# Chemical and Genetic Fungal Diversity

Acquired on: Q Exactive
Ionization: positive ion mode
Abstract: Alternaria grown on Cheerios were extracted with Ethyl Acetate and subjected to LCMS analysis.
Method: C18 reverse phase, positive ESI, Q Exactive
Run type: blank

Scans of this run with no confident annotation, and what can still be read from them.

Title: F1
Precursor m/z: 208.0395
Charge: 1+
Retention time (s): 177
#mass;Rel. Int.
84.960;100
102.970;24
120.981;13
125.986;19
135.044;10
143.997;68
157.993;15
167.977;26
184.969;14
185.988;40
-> Reads as calcium adduct ion (CaC7H10N3O2+). This scan alone may not settle the call.

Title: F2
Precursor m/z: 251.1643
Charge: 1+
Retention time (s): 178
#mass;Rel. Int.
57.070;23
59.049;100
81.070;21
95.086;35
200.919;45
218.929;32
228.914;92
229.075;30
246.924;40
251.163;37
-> The ion is C15H23O3+. This scan alone may not settle the call.
Peaks:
251.163: C15H23O3+ precursor
95.086: C7H11+
81.070: C6H9+
59.049: C3H7O+
57.070: C4H9+

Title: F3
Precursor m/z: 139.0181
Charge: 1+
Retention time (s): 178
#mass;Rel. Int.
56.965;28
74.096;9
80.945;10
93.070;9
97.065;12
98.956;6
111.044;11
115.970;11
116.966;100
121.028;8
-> No confident formula. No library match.
